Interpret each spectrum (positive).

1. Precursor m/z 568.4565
102.0905 (0.28) C5H12NO+
123.1172 (0.27) C9H15+
128.1079 (0.06) C7H14NO+
134.9575 (0.05)
297.2154 (0.07)
311.2921 (0.75) C20H39O2+
312.2993 (0.27)
312.8250 (0.06)
313.3015 (0.06)
328.3107 (0.05)
368.3513 (1.00) C23H46NO2+
369.3549 (0.46)
394.3686 (0.12) C25H48NO2+ (C8H14O4 lost)
568.4606 (0.09) precursor
Likely formula C33H61NO6 ([M+H]+, ion C33H62NO6+). RT = 6.5 min.
Chance of each structure for C33H61NO6 [M+H]+: CCCCCCCCCCCCCCCCCC(=O)OCCN1C(C)(C)CC(OC(=O)CCC(=O)O)CC1(C)C (in silico) 22% | something else 78%

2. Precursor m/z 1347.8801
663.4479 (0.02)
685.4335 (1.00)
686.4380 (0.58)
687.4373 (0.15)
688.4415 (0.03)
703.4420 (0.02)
Composition C84H126NaO8P2+; not identified further. This ion alone may not settle the call. Some main peaks are unassigned, so the spectrum may be mixed. RT = 6.8 min

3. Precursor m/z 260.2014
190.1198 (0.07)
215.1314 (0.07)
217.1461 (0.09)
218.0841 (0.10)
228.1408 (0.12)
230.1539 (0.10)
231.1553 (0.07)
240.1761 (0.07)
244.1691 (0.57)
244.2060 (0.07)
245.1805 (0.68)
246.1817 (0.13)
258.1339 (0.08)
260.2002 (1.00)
Likely formula C17H25NO ([M+H]+, ion C17H26NO+). RT = 6.8 min

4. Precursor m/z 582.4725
102.0897 (0.20) C5H12NO+
123.1172 (0.23) C9H15+
133.0498 (0.11) C5H9O4+
173.1596 (0.13)
228.9386 (0.13)
299.9978 (0.11)
311.2924 (0.39) C20H39O2+
312.3006 (0.19)
313.3050 (0.11)
368.3524 (1.00) C23H46NO2+
368.3989 (0.15)
369.3563 (0.50)
394.3716 (0.18)
579.9771 (0.12)
Ion formula probably C34H64NO6+. This scan alone may not settle the call. RT = 6.8 min

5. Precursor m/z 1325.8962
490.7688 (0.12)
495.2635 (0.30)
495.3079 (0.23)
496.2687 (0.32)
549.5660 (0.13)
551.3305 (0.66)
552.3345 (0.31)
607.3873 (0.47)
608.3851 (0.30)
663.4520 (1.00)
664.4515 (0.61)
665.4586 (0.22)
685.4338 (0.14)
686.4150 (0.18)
Composition C84H127O8P2+; not identified further. This ion alone may not settle the call. Some main peaks are unassigned, so the spectrum may be mixed. RT = 6.9 min

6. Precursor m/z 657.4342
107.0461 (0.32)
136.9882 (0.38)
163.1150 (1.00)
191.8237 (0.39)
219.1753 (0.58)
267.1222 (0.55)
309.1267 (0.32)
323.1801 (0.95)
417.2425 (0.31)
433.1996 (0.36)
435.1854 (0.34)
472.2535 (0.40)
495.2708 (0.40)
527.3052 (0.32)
Ion formula probably C39H61O8+. This scan alone may not settle the call. Some main peaks are unassigned, so the spectrum may be mixed. RT = 7.0 min

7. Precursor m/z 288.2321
127.0826 (0.08)
162.1642 (0.09)
174.0896 (0.16) C11H12NO+ (C8H18 lost)
197.0773 (0.08)
221.2552 (0.07)
228.0728 (0.07)
230.1546 (0.16) C15H20NO+ (C4H10 lost)
245.1837 (0.13)
258.1826 (0.15) C17H24NO+ (C2H6 lost)
263.1513 (0.07)
272.2010 (0.92) C18H26NO+ (CH4 lost)
273.2057 (0.48)
274.2092 (0.12)
288.2317 (1.00) precursor
Ion formula probably C19H30NO+. This scan alone may not settle the call. RT = 7.3 min

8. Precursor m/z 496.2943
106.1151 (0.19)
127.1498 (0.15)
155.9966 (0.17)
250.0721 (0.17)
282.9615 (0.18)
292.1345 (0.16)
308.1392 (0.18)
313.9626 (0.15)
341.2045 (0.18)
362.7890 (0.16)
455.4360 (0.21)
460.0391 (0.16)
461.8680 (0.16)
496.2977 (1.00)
Ion formula probably C28H44NNaO3P+. This ion alone may not settle the call. Some main peaks are unassigned, so the spectrum may be mixed. RT = 7.3 min

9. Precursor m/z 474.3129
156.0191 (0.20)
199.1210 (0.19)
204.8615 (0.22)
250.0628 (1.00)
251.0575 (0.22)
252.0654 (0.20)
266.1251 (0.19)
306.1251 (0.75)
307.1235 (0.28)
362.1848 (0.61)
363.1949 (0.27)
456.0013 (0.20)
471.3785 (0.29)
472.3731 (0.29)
Ion formula probably C28H45NO3P+. This scan alone may not settle the call. Some main peaks are unassigned, so the spectrum may be mixed. RT = 7.4 min

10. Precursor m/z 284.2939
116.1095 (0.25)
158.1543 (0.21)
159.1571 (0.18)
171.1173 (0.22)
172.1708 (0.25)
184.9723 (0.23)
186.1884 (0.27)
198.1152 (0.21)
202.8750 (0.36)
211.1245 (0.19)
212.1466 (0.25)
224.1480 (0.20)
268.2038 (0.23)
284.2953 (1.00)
Ion formula probably C18H38NO+. Some main peaks are unassigned, so the spectrum may be mixed. RT = 7.5 min

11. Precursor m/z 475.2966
147.1185 (0.04)
153.0724 (0.03)
175.0182 (0.06)
201.1353 (0.03)
232.1261 (0.04)
250.9037 (0.03)
251.0469 (1.00)
252.0482 (0.15)
297.7745 (0.03)
307.1098 (0.63) C16H20O4P+ (C12H24 lost)
308.1144 (0.09)
309.1184 (0.05)
363.1742 (0.28) C20H28O4P+ (C8H16 lost)
364.1754 (0.05)
[M+H]+ of C28H43O4P; best candidate, uncertain: bis(2,4-ditert-butylphenyl) hydrogen phosphate, CC(C)(C)c1ccc(OP(=O)(O)Oc2ccc(C(C)(C)C)cc2C(C)(C)C)c(C(C)(C)C)c1. RT = 7.5 min.
Chance of each structure for C28H43O4P [M+H]+: bis(2,4-ditert-butylphenyl) hydrogen phosphate, CC(C)(C)c1ccc(OP(=O)(O)Oc2ccc(C(C)(C)C)cc2C(C)(C)C)c(C(C)(C)C)c1 67% | something else 33%

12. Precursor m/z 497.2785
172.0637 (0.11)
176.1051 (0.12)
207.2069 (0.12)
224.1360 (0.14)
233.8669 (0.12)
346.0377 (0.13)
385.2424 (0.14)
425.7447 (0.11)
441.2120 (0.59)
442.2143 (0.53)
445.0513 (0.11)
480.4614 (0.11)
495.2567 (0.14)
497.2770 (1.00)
Composition C28H43NaO4P+; not identified further. This ion alone may not settle the call. RT = 7.5 min

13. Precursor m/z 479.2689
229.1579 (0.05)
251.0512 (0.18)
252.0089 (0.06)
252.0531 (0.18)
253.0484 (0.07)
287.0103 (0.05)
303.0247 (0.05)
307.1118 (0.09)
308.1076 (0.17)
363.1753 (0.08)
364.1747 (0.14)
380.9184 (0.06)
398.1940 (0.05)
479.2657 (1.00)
Ion formula probably C28H41NaO3P+. This ion alone may not settle the call. RT = 7.6 min

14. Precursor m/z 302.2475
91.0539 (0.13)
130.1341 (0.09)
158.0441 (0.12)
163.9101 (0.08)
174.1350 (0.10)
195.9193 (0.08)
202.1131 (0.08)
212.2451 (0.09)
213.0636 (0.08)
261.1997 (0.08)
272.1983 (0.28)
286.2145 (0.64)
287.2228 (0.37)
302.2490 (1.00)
Ion formula probably C20H32NO+. RT = 7.6 min

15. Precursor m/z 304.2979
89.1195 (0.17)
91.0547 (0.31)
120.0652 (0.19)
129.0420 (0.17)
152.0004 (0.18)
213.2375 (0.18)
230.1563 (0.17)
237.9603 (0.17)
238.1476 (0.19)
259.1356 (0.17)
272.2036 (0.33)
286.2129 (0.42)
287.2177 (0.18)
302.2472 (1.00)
Ion formula probably C21H38N+. This scan alone may not settle the call. Some main peaks are unassigned, so the spectrum may be mixed. RT = 7.6 min

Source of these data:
MS platform: maXis
This injection: run type: standard; extract: methanol; dose: 10 µM
Dataset: NIH Pharmacologically Active Library
